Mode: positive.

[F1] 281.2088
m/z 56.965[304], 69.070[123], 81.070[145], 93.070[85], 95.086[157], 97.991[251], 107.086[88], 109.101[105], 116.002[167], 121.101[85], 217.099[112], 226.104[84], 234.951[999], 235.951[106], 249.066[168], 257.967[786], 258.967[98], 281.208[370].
By mass alone: 81.070 C6H9+, 69.070 C5H9+. It comes off at 4.8 min.

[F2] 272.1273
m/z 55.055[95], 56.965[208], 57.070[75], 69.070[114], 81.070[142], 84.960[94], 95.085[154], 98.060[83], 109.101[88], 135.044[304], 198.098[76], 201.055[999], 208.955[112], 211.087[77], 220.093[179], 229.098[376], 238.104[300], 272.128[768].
Best ion formula, uncertain: C16H18NO3+. It comes off at 4.9 min.
Assigned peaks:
- 272.128 C16H18NO3+ (precursor)
- 201.055 C12H9O3+ (C4H9N lost)
- 135.044 C8H7O2+ (C8H11NO lost)
- 109.101 C8H13+ (C8H5NO3 lost)
- 98.060 C5H8NO+ (C11H10O2 lost)
- 95.085 C7H11+ (C9H7NO3 lost)
- 81.070 C6H9+ (C10H9NO3 lost)
- 69.070 C5H9+
- 57.070 C4H9+
- 55.055 C4H7+

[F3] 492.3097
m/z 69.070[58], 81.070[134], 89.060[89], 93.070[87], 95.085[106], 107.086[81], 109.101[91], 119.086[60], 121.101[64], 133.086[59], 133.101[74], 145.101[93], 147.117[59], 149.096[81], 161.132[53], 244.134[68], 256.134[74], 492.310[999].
By mass alone: 161.132 C12H17+, 147.117 C11H15+, 145.101 C11H13+, 119.086 C9H11+, 109.101 C8H13+, 107.086 C8H11+, 95.085 C7H11+, 93.070 C7H9+, 89.060 C4H9O2+, 81.070 C6H9+, 69.070 C5H9+. Often a marker: 89.060 (polyethylene glycol unit); isomers are possible. Ranked ion formulas (unconfirmed): C24H47NO7P+ (score 0.10, explains 100%). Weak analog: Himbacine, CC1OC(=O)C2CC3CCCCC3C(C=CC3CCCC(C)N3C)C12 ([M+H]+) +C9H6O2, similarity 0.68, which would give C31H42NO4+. It comes off at 5.0 min.

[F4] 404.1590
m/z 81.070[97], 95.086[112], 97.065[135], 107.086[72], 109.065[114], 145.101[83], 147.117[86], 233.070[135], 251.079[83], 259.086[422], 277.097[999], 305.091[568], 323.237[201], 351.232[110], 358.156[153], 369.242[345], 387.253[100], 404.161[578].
By mass alone: 147.117 C11H15+, 145.101 C11H13+, 109.065 C7H9O+, 107.086 C8H11+, 95.086 C7H11+, 81.070 C6H9+. Ranked ion formulas (unconfirmed): C23H22N3O4+ (score 0.20, explains 72%). It comes off at 5.1 min.

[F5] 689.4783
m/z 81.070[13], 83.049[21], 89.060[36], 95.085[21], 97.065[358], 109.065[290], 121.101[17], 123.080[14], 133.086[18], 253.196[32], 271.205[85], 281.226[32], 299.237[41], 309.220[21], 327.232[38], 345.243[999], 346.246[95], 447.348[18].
Best ion formula, uncertain: C44H65O6+. It comes off at 5.7 min.
Assigned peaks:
- 345.243 C22H33O3+
- 299.237 C21H31O+
- 271.205 C19H27O+
- 109.065 C7H9O+
- 97.065 C6H9O+

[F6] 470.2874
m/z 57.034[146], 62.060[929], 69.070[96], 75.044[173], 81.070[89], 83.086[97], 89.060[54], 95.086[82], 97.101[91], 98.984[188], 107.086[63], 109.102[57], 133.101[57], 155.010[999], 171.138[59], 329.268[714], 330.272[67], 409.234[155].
Tentatively the lipid LPE 16:0;O (C21H44NO8P, [M+H]+). It comes off at 5.7 min.
Assigned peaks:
- 409.234 C19H38O7P+ (C2H7NO lost)
- 329.268 C19H37O4+ (C2H8NO4P lost)
- 171.138 C10H19O2+
- 155.010 C3H8O5P+
- 109.102 C8H13+
- 107.086 C8H11+
- 98.984 H4O4P+
- 97.101 C7H13+
- 95.086 C7H11+
- 89.060 C4H9O2+
- 83.086 C6H11+
- 81.070 C6H9+
- 75.044 C3H7O2+
- 69.070 C5H9+
- 62.060 C2H8NO+
- 57.034 C3H5O+

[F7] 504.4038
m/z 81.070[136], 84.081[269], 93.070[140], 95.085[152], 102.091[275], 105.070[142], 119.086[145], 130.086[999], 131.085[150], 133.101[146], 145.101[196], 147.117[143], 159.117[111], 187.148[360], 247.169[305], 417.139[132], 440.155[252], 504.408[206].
Best ion formula, uncertain: C31H54NO4+. It comes off at 5.7 min.
Assigned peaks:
- 504.408 C31H54NO4+ (precursor)
- 247.169 C16H23O2+
- 187.148 C14H19+
- 159.117 C12H15+
- 147.117 C11H15+
- 145.101 C11H13+
- 131.085 C10H11+
- 130.086 C6H12NO2+
- 119.086 C9H11+
- 105.070 C8H9+
- 102.091 C5H12NO+
- 95.085 C7H11+
- 93.070 C7H9+
- 84.081 C5H10N+
- 81.070 C6H9+

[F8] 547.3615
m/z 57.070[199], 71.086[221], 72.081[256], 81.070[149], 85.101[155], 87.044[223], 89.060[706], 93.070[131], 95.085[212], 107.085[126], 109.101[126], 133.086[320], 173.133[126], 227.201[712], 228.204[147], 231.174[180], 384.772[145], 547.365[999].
By mass alone: 173.133 C13H17+, 109.101 C8H13+, 107.085 C8H11+, 95.085 C7H11+, 93.070 C7H9+, 89.060 C4H9O2+, 87.044 C4H7O2+, 85.101 C6H13+, 81.070 C6H9+, 72.081 C4H10N+, 71.086 C5H11+, 57.070 C4H9+. Often a marker: 89.060 (polyethylene glycol unit); isomers are possible. Ranked ion formulas (unconfirmed): C27H51N2O9+ (score 0.12, explains 92%). It comes off at 5.8 min.

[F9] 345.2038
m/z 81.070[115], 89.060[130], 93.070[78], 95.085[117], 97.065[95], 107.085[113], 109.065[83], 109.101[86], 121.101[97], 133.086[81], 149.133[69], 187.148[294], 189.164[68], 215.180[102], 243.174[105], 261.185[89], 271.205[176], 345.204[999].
Best ion formula, uncertain: C19H30NaO4+. It comes off at 5.8 min.
Assigned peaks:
- 345.204 C19H30NaO4+ (precursor)
- 271.205 C19H27O+ (H3NaO3 lost)
- 261.185 C17H25O2+ (C2H5NaO2 lost)
- 243.174 C17H23O+ (C2H7NaO3 lost)
- 215.180 C16H23+ (C3H7NaO4 lost)
- 189.164 C14H21+ (C5H9NaO4 lost)
- 187.148 C14H19+ (C5H11NaO4 lost)
- 149.133 C11H17+ (C8H13NaO4 lost)
- 109.101 C8H13+
- 109.065 C7H9O+
- 107.085 C8H11+
- 97.065 C6H9O+
- 95.085 C7H11+
- 93.070 C7H9+
- 81.070 C6H9+

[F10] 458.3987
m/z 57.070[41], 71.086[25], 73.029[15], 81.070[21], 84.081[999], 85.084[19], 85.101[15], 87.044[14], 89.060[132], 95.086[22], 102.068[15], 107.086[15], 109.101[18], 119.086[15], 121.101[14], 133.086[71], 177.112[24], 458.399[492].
Ranked ion formulas (unconfirmed): C30H52NO2+ (score 0.61, explains 80%). If right, neutral C30H51NO2, [M+H]+. Assuming C30H52NO2+: fragment formulas: 84.081 C5H10N+, 57.070 C4H9+. It comes off at 6.0 min.

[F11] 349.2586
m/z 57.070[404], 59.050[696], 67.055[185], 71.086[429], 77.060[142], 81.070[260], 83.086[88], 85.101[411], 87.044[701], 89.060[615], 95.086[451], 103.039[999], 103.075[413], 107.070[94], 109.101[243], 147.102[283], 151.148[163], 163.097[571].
Ion C18H37O6+, likely [M+H]+ of C18H36O6; structure open. It comes off at 6.3 min.
Assigned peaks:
- 163.097 C7H15O4+ (C11H22O2 lost)
- 151.148 C11H19+ (C7H18O6 lost)
- 147.102 C7H15O3+
- 109.101 C8H13+
- 107.070 C4H11O3+
- 103.075 C5H11O2+
- 103.039 C4H7O3+
- 95.086 C7H11+
- 89.060 C4H9O2+
- 87.044 C4H7O2+
- 85.101 C6H13+
- 83.086 C6H11+
- 81.070 C6H9+
- 77.060 C3H9O2+
- 71.086 C5H11+
- 67.055 C5H7+
- 59.050 C3H7O+
- 57.070 C4H9+

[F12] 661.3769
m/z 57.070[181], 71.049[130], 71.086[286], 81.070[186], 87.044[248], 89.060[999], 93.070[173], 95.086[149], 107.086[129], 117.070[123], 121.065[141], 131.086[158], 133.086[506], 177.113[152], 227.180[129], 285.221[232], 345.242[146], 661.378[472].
Best ion formula, uncertain: C31H58NaO13+. Another ion of the same compound would help confirm this. It comes off at 6.3 min.
Assigned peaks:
- 661.378 C31H58NaO13+ (precursor)
- 345.242 C22H33O3+
- 285.221 C20H29O+
- 227.180 C17H23+
- 177.113 C8H17O4+
- 131.086 C10H11+
- 121.065 C8H9O+
- 117.070 C9H9+
- 107.086 C8H11+
- 95.086 C7H11+
- 93.070 C7H9+
- 89.060 C4H9O2+
- 87.044 C4H7O2+
- 81.070 C6H9+
- 71.086 C5H11+
- 71.049 C4H7O+
- 57.070 C4H9+

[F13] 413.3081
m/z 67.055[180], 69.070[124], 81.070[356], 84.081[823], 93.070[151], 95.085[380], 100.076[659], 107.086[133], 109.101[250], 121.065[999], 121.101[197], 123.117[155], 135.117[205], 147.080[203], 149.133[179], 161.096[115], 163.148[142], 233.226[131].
By mass alone: 163.148 C12H19+, 149.133 C11H17+, 135.117 C10H15+, 123.117 C9H15+, 109.101 C8H13+, 107.086 C8H11+, 95.085 C7H11+, 93.070 C7H9+, 84.081 C5H10N+, 81.070 C6H9+, 69.070 C5H9+, 67.055 C5H7+. Often a marker: 84.081 (lysine or pipecolate immonium); isomers are possible. It comes off at 7.1 min.

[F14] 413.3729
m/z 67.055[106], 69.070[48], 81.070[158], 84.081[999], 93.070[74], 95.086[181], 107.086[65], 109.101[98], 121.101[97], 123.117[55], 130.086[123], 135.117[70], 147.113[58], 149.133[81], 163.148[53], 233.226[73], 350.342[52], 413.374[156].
[M+H]+ of C24H48N2O3; a weak lead is 2-amino-6-(octadecanoylamino)hexanoic acid, CCCCCCCCCCCCCCCCCC(=O)NCCCCC(N)C(=O)O or something close to it. It comes off at 7.3 min.
Ranked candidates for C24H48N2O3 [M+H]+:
- Lys-C18:0, CCCCCCCCCCCCCCCCCC(=O)NC(CCCCN)C(=O)O (30%)
- 2-amino-6-(octadecanoylamino)hexanoic acid, CCCCCCCCCCCCCCCCCC(=O)NCCCCC(N)C(=O)O (30%)
- none of these (40%)
Assigned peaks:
- 413.374 C24H49N2O3+ (precursor)
- 350.342 C23H44NO+ (CH5NO2 lost)
- 163.148 C12H19+
- 149.133 C11H17+
- 147.113 C6H15N2O2+
- 135.117 C10H15+
- 130.086 C6H12NO2+
- 123.117 C9H15+
- 109.101 C8H13+
- 107.086 C8H11+
- 95.086 C7H11+
- 93.070 C7H9+
- 84.081 C5H10N+
- 81.070 C6H9+
- 69.070 C5H9+
- 67.055 C5H7+

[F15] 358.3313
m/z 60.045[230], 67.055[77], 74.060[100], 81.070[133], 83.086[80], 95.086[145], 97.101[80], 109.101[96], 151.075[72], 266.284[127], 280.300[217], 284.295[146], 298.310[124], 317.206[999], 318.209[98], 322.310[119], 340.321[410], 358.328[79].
The ion is C21H44NO3+. It comes off at 7.3 min.
Assigned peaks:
- 358.328 C21H44NO3+ (precursor)
- 340.321 C21H42NO2+ (H2O lost)
- 322.310 C21H40NO+ (2 H2O lost)
- 298.310 C19H40NO+ (C2H4O2 lost)
- 284.295 C18H38NO+ (C3H6O2 lost)
- 280.300 C19H38N+ (C2H6O3 lost)
- 266.284 C18H36N+ (C3H8O3 lost)
- 109.101 C8H13+
- 97.101 C7H13+
- 95.086 C7H11+
- 83.086 C6H11+
- 81.070 C6H9+
- 74.060 C3H8NO+
- 67.055 C5H7+
- 60.045 C2H6NO+

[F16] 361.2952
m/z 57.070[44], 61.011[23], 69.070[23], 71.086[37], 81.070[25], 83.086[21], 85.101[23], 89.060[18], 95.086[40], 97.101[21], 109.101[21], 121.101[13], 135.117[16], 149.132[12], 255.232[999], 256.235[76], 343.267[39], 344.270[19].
[M+H]+ of C20H40O5; a weak lead is 2-[2-(2-hydroxyethoxy)ethoxy]ethyl tetradecanoate, CCCCCCCCCCCCCC(=O)OCCOCCOCCO or something close to it. It comes off at 7.4 min.
Ranked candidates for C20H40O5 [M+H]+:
- 2-[2-(2-hydroxyethoxy)ethoxy]ethyl tetradecanoate, CCCCCCCCCCCCCC(=O)OCCOCCOCCO (69%)
- none of these (31%)
Assigned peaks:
- 255.232 C16H31O2+ (C4H10O3 lost)
- 95.086 C7H11+
- 57.070 C4H9+

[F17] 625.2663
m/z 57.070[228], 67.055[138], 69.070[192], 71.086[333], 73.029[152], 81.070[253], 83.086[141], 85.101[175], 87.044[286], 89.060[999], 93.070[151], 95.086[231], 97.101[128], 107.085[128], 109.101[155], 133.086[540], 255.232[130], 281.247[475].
By mass alone: 109.101 C8H13+, 107.085 C8H11+, 97.101 C7H13+, 95.086 C7H11+, 93.070 C7H9+, 89.060 C4H9O2+, 87.044 C4H7O2+, 85.101 C6H13+, 83.086 C6H11+, 81.070 C6H9+, 73.029 C3H5O2+, 71.086 C5H11+, 69.070 C5H9+, 67.055 C5H7+, 57.070 C4H9+. Often a marker: 89.060 (polyethylene glycol unit); isomers are possible. Ranked ion formulas (unconfirmed): C27H45O16+ (score 0.26, explains 96%); C34H41O11+ (score 0.19, explains 96%); C22H45N2O18+ (score 0.15, explains 96%). It comes off at 7.7 min.

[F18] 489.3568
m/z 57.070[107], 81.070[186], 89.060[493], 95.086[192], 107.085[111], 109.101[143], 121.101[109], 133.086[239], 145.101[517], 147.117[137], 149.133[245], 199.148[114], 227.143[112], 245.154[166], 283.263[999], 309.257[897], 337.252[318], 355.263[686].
Best ion formula, uncertain: C30H49O5+. This spectrum alone may not be enough to confirm it. It comes off at 7.8 min.
Assigned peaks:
- 355.263 C24H35O2+ (C6H14O3 lost)
- 309.257 C23H33+ (C7H16O5 lost)
- 283.263 C18H35O2+
- 245.154 C16H21O2+
- 227.143 C16H19O+
- 199.148 C15H19+
- 149.133 C11H17+
- 147.117 C11H15+
- 145.101 C11H13+
- 109.101 C8H13+
- 107.085 C8H11+
- 95.086 C7H11+
- 81.070 C6H9+
- 57.070 C4H9+

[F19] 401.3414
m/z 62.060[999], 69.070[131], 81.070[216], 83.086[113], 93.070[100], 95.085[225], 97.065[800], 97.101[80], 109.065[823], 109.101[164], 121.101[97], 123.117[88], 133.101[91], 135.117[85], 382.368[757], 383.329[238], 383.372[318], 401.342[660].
Ion C27H45O2+, likely [M+H]+ of C27H44O2; structure open. It comes off at 7.9 min.
Ranked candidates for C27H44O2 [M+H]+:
- 3-oxocholest-4-en-26-ol, CC(CO)CCCC(C)C1CCC2C3CCC4=CC(=O)CCC4(C)C3CCC12C (5%)
- CC(C)CC(O)CC(C)C1CCC2C3CCC4=CC(=O)CCC4(C)C3CCC12C (4%)
- CC(C)CCCC(C)C1(O)CCC2C3CCC4=CC(=O)CCC4(C)C3CCC21C (3%)
- none of these (88%)
Assigned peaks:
- 401.342 C27H45O2+ (precursor)
- 383.329 C27H43O+ (H2O lost)
- 135.117 C10H15+
- 123.117 C9H15+
- 109.101 C8H13+
- 109.065 C7H9O+
- 97.101 C7H13+
- 97.065 C6H9O+
- 95.085 C7H11+
- 93.070 C7H9+
- 83.086 C6H11+
- 81.070 C6H9+
- 69.070 C5H9+

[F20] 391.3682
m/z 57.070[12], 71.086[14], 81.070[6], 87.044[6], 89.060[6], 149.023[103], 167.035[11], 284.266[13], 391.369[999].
Best ion formula, uncertain: C25H47N2O+. A better scan would help confirm this. It comes off at 8.1 min.

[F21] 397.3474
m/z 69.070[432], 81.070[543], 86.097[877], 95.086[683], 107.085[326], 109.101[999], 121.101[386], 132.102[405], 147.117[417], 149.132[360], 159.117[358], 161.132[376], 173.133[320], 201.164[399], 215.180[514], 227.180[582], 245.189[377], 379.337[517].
Mass differences fit H2O to 379.337. By mass alone: 173.133 C13H17+, 161.132 C12H17+, 159.117 C12H15+, 149.132 C11H17+, 147.117 C11H15+, 109.101 C8H13+, 107.085 C8H11+, 95.086 C7H11+, 86.097 C5H12N+, 81.070 C6H9+, 69.070 C5H9+. Often a marker: 86.097 (leucine or isoleucine immonium); isomers are possible. It comes off at 8.1 min.

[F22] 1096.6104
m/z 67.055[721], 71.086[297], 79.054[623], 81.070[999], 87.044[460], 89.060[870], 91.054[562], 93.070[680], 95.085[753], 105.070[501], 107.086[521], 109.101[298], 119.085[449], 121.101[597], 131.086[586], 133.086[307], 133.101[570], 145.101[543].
By mass alone: 145.101 C11H13+, 131.086 C10H11+, 119.085 C9H11+, 109.101 C8H13+, 107.086 C8H11+, 105.070 C8H9+, 95.085 C7H11+, 93.070 C7H9+, 91.054 C7H7+, 89.060 C4H9O2+, 87.044 C4H7O2+, 81.070 C6H9+, 79.054 C6H7+, 71.086 C5H11+, 67.055 C5H7+. Often a marker: 91.054 (benzyl or tropylium), 89.060 (polyethylene glycol unit); isomers are possible. It comes off at 8.2 min.

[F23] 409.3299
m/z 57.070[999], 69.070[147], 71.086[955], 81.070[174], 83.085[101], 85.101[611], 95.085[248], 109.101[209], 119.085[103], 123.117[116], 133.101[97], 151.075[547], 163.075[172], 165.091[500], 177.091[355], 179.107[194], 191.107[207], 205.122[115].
Ranked ion formulas (unconfirmed): C25H45O4+ (score 0.89, explains 100%). Assuming C25H45O4+: fragments: 205.122 C13H17O2+, 191.107 C12H15O2+, 179.107 C11H15O2+, 177.091 C11H13O2+, 165.091 C10H13O2+, 163.075 C10H11O2+, 151.075 C9H11O2+, 123.117 C9H15+, 119.085 C9H11+, 109.101 C8H13+, 95.085 C7H11+, 85.101 C6H13+, 83.085 C6H11+, 81.070 C6H9+, 71.086 C5H11+, 69.070 C5H9+, 57.070 C4H9+. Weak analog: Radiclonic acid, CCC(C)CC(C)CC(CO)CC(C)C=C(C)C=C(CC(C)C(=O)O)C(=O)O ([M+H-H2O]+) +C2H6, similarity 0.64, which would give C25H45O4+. It comes off at 8.3 min.

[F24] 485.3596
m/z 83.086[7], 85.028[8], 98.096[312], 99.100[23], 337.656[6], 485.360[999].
The ion is C29H50NaO4+. Another ion of the same compound would help confirm this. It comes off at 9.0 min.

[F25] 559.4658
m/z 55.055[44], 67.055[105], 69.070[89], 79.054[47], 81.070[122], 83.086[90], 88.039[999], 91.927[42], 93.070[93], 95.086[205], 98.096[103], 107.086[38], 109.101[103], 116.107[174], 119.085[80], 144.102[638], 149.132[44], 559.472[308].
By mass alone: 119.085 C9H11+, 109.101 C8H13+, 98.096 C6H12N+, 95.086 C7H11+, 93.070 C7H9+, 88.039 C3H6NO2+, 83.086 C6H11+, 81.070 C6H9+, 69.070 C5H9+, 67.055 C5H7+. Ranked ion formulas (unconfirmed): C31H63N2O6+ (score 0.31, explains 94%). It comes off at 9.3 min.

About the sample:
Organism or sample type: Homo sapiens
MS platform: Q Exactive
Study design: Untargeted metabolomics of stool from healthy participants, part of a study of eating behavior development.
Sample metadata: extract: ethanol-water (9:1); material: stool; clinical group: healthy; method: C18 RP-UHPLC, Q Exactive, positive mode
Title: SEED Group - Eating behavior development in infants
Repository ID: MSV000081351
